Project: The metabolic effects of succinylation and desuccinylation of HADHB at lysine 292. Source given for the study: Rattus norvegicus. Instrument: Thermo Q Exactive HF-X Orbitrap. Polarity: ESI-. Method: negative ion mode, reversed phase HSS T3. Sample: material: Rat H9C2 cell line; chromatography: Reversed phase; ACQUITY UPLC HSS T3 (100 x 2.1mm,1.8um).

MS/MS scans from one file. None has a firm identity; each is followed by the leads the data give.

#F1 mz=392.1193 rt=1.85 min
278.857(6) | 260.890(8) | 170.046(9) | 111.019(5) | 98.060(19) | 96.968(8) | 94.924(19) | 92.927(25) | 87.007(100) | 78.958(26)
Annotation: Small ions: 111.019 C4H3N2O2-, 87.007 C3H3O3-.

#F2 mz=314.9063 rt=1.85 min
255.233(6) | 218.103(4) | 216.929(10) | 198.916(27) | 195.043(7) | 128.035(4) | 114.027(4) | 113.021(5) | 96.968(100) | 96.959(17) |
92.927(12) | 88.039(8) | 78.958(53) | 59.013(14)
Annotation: Likely inorganic or metal-containing ion. Estimated probability 0.80.

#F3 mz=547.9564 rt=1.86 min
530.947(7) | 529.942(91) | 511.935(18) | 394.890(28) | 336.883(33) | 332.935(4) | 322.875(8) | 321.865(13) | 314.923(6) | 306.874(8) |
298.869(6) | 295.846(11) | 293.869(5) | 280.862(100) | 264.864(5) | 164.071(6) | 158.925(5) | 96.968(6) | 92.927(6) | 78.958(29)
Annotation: Likely inorganic or metal-containing ion. Estimated probability 0.80.

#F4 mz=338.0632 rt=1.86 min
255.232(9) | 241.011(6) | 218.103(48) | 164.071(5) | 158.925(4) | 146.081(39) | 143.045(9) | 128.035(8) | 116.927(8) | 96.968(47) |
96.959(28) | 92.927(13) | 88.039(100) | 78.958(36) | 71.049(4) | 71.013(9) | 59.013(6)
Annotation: Small ions: 146.081 C6H12NO3-, 143.045 C5H7N2O3-, 88.039 C3H6NO2-.

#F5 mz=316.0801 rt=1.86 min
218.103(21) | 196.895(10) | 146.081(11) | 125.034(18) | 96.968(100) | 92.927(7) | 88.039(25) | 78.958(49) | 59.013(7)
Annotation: Mass differences fit H3PO4 to 218.103. Fragments: 218.103 C9H16NO5-, 96.968 H2O4P-, 88.039 C3H6NO2-, 78.958 O3P-. Tentative composition C9H19NO9P-. Estimated probability 0.51.

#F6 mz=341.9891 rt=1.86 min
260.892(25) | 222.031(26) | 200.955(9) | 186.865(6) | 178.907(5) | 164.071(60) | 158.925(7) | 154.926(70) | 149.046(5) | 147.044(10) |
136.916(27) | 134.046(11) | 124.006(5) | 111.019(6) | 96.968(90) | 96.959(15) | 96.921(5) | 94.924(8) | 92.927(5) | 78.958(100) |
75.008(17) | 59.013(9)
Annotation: Small ions: 111.019 C4H3N2O2-, 75.008 C2H3O3-.

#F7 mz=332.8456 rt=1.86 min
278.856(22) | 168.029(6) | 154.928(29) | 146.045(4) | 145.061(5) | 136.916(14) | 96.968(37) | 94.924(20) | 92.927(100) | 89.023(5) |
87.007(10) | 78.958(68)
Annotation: Likely inorganic or metal-containing ion. Estimated probability 0.80.

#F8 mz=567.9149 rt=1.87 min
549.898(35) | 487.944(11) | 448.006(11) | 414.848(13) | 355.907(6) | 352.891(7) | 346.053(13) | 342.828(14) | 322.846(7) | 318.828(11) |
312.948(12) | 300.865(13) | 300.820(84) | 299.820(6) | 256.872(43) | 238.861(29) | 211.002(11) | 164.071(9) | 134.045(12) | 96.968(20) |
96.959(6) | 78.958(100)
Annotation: Likely inorganic or metal-containing ion. Estimated probability 0.80.

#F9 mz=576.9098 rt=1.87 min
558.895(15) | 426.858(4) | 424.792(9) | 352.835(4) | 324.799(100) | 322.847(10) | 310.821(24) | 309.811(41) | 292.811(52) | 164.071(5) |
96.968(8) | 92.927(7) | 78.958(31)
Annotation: Likely inorganic or metal-containing ion. Estimated probability 0.80.

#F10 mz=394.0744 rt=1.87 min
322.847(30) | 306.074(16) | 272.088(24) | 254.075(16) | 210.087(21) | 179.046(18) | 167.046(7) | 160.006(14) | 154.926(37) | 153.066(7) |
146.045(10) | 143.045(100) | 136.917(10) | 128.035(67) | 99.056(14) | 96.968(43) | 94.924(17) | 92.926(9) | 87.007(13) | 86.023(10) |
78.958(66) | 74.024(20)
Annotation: Small ions: 143.045 C5H7N2O3-, 128.035 C5H6NO3-, 74.024 C2H4NO2-. Possible markers: 74.024 (glycinate).

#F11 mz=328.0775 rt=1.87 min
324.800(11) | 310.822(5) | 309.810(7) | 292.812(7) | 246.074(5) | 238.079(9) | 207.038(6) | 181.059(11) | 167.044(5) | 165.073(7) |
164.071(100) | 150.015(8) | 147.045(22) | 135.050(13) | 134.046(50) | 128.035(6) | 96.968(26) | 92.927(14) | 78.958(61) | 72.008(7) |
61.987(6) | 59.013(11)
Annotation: Small ions: 128.035 C5H6NO3-, 59.013 C2H3O2-.

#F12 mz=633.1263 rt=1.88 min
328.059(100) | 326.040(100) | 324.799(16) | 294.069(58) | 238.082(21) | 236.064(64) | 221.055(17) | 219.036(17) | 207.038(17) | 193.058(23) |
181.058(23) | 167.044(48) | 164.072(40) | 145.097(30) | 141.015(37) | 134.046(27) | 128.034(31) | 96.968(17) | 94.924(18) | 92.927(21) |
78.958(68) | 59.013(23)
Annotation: Small ions: 145.097 C6H13N2O2-, 128.034 C5H6NO3-, 59.013 C2H3O2-.

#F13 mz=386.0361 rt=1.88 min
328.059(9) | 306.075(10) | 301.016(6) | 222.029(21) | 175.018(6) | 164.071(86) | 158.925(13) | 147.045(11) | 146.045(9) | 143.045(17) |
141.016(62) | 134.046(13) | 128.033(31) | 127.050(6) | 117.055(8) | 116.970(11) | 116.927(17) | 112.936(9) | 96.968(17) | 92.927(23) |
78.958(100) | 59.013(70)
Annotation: Small ions: 146.045 C5H8NO4-, 143.045 C5H7N2O3-, 59.013 C2H3O2-.

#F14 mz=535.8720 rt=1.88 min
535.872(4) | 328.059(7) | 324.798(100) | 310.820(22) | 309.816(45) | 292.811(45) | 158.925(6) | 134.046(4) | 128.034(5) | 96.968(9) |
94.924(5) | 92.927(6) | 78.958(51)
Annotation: Likely inorganic or metal-containing ion. Estimated probability 0.80.

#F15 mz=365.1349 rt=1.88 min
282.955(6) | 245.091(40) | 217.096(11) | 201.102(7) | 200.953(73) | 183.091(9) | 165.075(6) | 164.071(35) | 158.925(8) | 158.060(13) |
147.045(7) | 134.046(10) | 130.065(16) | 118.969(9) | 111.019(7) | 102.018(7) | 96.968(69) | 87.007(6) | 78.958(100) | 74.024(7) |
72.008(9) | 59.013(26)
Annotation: Peaks explained: 245.091 C13H13N2O3-, 164.071 C9H10NO2-. Tentative composition C17H21N2O7-. Some main peaks are unassigned, so the spectrum may be mixed.

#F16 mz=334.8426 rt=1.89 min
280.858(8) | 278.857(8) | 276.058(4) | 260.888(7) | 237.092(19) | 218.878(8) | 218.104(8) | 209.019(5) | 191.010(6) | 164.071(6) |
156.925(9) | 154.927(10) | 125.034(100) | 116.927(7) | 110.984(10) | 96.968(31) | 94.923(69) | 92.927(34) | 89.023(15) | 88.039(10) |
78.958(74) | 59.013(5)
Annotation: Likely inorganic or metal-containing ion. Estimated probability 0.80.

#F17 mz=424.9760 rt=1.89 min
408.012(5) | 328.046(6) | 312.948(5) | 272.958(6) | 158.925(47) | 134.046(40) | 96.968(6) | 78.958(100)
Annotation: Likely Uridine 5'-diphosphate, O=c1ccn(C2OC(COP(=O)(O)OP(=O)(O)O)C(O)C2O)c(=O)[nH]1 (C9H14N2O12P2, [M+Na-2H]-). Likely class: Pyrimidine nucleotides. Another ion of the same compound would help confirm this. Estimated probability 0.84.

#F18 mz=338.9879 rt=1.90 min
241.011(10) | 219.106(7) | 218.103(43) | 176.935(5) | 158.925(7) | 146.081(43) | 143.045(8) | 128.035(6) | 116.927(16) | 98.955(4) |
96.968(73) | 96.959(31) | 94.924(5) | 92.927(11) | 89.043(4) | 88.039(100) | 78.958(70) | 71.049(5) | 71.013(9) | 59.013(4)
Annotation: Main product ions: 96.968 H2O4P-, 78.958 O3P-, 71.013 C3H3O2-. Ion C6H13O12P2-, likely [M-H]- of C6H14O12P2; structure open. Some main peaks are unassigned, so the spectrum may be mixed.

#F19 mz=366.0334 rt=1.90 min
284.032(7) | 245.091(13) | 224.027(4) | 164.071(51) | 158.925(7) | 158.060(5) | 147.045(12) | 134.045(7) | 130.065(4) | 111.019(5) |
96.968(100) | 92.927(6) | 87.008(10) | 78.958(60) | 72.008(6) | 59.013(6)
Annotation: Small ions: 111.019 C4H3N2O2-, 87.008 C3H3O3-. Tentative formulas, best first: C10H13N3O10P- (score 0.28, explains 71%).

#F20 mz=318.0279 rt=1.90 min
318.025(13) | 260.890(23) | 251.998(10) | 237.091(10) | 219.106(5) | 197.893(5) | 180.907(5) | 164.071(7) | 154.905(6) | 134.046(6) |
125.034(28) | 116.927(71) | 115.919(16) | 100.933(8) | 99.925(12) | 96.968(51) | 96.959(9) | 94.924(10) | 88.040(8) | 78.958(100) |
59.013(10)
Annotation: Likely inorganic or metal-containing ion. Estimated probability 0.80.

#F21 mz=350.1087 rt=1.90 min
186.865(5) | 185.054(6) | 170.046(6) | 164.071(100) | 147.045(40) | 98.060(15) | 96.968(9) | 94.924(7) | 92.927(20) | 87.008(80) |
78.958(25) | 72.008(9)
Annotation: Main product ions: 164.071 C9H10NO2-, 147.045 C9H7O2-, 87.008 C3H3O3-. Tentative composition C13H20NO10-. Estimated probability 0.64.
Chance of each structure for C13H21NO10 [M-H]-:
N-Acetyl-9-O-acetylneuraminic acid, CC(=O)NC1C(O)CC(O)(C(=O)O)OC1C(O)C(O)COC(C)=O, p=11%
7-O-Acetyl-N-acetylneuraminic acid, CC(=O)NC1C(O)CC(O)(C(=O)O)OC1C(OC(C)=O)C(O)CO, p=3%
not listed, p=86%

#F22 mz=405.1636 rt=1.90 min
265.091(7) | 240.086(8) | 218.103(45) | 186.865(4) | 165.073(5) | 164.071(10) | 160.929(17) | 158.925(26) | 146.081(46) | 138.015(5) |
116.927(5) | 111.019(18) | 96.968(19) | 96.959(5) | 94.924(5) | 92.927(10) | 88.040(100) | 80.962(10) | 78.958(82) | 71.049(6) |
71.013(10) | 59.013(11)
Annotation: Small ions: 146.081 C6H12NO3-, 111.019 C4H3N2O2-, 88.040 C3H6NO2-.
